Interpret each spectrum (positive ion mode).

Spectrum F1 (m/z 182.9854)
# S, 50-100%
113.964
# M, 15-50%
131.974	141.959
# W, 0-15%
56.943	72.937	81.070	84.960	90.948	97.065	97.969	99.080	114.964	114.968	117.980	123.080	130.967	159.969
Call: Likely inorganic or metal-containing ion. (p = 0.80). Retention time: 2.3 min.

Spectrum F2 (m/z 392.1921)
# S, 50-100%
149.023 [C8H5O3+]	167.070 [C9H11O3+]	213.112 [C11H17O4+]	312.217
# M, 15-50%
163.075 [C10H11O2+]	195.102 [C11H15O3+]	253.143 [C14H21O4+]	313.220
# W, 0-15%
57.070 [C4H9+]	71.086 [C5H11+]	85.029	86.097	87.044	91.888	107.049 [C7H7O+]	120.081	135.081 [C9H11O+]	145.102	149.096	150.027	164.079	167.034 [C8H7O4+]	168.074	191.107 [C12H15O2+]	196.106	214.116	254.147	314.221
Call: Best ion formula, uncertain: C17H30NO9+. A better scan would help confirm this. (p = 0.90). Retention time: 2.2 min.

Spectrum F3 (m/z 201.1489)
# S, 50-100%
71.049 [C4H7O+]	73.065 [C4H9O+]	95.085 [C7H11+]	97.065 [C6H9O+]	99.080 [C6H11O+]	131.974
# M, 15-50%
81.070 [C6H9+]	93.070 [C7H9+]	107.086 [C8H11+]	115.979	128.144	132.970	137.133 [C10H17+]	149.985	155.975	159.969	160.964	165.127 [C11H17O+]	183.138 [C11H19O2+]
# W, 0-15%
85.065 [C5H9O+]	105.070 [C8H9+]	116.975	128.951	133.990	147.117 [C11H15+]	153.128 [C10H17O+]	177.980	184.133
Call: Likely formula C11H20O3 ([M+H]+, ion C11H21O3+). (p = 0.89). Retention time: 2.3 min.

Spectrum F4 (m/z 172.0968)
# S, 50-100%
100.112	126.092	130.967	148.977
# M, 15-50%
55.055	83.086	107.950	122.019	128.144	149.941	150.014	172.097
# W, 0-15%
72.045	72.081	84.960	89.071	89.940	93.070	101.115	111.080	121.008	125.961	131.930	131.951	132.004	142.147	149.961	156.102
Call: Composition C8H14NO3+; not identified further. Some main peaks are unassigned, so the spectrum may be mixed. Retention time: 2.1 min.

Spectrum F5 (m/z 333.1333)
# S, 50-100%
137.060 [C8H9O2+]	167.070 [C9H11O3+]
# W, 0-15%
62.072	85.910	91.889	97.982	115.101	124.079	129.857	149.060 [C9H9O2+]	157.812	168.074	197.019	199.120	209.794	328.938
Call: Composition C18H21O6+; not identified further. A better scan would help confirm this. (p = 0.96). Retention time: 2.2 min.

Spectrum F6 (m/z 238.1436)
# S, 50-100%
179.070 [C10H11O3+]
# M, 15-50%
222.076	238.143 [precursor]
# W, 0-15%
51.018	58.063	59.049 [C3H7O+]	60.946	75.900	84.960	89.060	90.977	91.889	105.034 [C7H5O+]	110.945	111.056	122.024	133.086	135.044 [C8H7O2+]	163.075 [C10H11O2+]	172.976	175.123	180.074	202.123	216.950	221.128	222.185	225.048	225.958
Call: Likely formula C13H20NO3 ([M]+, ion C13H20NO3+). Class: Benzene and substituted derivatives. (p = 0.82). Retention time: 2.3 min.
Structure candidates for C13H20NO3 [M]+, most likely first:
2-(4-methoxybenzoyl)oxyethyl-trimethylazanium, COc1ccc(C(=O)OCC[N+](C)(C)C)cc1 (31%)
2-(2-methoxybenzoyl)oxyethyl-trimethylazanium, COc1ccccc1C(=O)OCC[N+](C)(C)C (4%)
COc1cccc(C(=O)OCC[N+](C)(C)C)c1 (in silico) (3%)
other (62%)

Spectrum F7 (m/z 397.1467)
# S, 50-100%
167.070 [C9H11O3+]	397.147 [precursor]
# M, 15-50%
234.086 [C11H15NaO4+•]	235.094 [C11H16NaO4+]
# W, 0-15%
63.074	91.887	91.889	116.958	134.037	165.960	168.074	185.042 [C6H10NaO5+]	248.959
Call: Tentatively Dihydrosyringin, COc1cc(CCCO)cc(OC)c1OC1OC(CO)C(O)C(O)C1O or a related isomer (C17H26O9, [M+Na]+). (p = 0.50). Retention time: 2.2 min.
Structure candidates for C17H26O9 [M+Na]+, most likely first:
Dihydrosyringin, COc1cc(CCCO)cc(OC)c1OC1OC(CO)C(O)C(O)C1O (41%)
other (59%)

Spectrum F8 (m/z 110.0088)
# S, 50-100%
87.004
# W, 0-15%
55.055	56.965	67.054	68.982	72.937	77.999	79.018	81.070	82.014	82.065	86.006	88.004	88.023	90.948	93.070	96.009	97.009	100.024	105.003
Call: Likely magnesium adduct ion: MgC3H4NO2+. (p = 0.94). Retention time: 2.3 min.

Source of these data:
Source: Homo sapiens
Instrument: Q Exactive
Clinical group: schizophrenia
Material: stool
Method: positive mode, Q Exactive
Data set: Schizophrenia and aging study
Tags: Metabolomics, Stool, LC/MS
